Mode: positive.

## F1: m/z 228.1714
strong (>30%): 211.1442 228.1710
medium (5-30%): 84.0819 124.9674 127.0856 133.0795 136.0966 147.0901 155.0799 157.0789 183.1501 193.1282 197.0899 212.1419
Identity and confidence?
Tentative composition C11H22N3O2+. Retention time: 31 s.

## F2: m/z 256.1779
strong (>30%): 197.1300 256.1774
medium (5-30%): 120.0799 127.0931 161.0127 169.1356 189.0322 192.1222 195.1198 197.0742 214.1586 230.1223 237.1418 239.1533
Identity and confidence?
By mass alone: 120.0799 C8H10N+. Retention time: 41 s.

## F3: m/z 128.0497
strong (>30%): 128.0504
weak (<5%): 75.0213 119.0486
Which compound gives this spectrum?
Tentative composition C9H6N+. This ion alone may not settle the call. Retention time: 105 s.

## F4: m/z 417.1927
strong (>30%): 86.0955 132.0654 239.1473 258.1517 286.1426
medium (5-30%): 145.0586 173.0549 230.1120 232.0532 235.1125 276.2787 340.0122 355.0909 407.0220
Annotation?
By mass alone: 173.0549 C6H9N2O4+, 132.0654 C5H10NO3+, 86.0955 C5H12N+. Commonly read as 86.0955 (leucine or isoleucine immonium), though other structures fit. Retention time: 108 s.

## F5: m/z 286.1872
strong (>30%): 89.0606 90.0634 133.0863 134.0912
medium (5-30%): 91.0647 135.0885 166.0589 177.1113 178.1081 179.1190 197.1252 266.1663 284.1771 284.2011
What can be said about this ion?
Not annotated. Retention time: 127 s.

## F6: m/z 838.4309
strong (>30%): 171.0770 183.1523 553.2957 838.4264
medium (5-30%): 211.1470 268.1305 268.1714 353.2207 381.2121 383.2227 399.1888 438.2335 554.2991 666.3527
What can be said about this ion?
Not annotated. Retention time: 169 s.

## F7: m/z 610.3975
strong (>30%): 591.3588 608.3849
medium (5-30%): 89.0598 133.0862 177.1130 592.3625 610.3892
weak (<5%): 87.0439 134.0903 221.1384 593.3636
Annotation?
By mass alone: 89.0598 C4H9O2+. Commonly read as 89.0598 (polyethylene glycol unit), though other structures fit. Retention time: 178 s.

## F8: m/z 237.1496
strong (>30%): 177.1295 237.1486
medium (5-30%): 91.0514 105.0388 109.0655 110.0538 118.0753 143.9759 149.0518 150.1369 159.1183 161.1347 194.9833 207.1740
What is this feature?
The ion is C14H21O3+. This scan alone may not settle the call. Retention time: 275 s.

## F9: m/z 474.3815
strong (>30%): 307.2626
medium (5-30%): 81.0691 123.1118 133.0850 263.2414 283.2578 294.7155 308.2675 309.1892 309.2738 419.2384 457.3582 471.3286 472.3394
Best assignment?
By mass alone: 81.0691 C6H9+. Retention time: 438 s.

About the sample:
Sample origin: Homo sapiens
Instrument: maXis
Study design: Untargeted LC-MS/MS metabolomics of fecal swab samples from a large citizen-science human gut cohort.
Material: feces
Extract: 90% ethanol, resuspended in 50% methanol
Project: AmericanGut3K dataset
Accession: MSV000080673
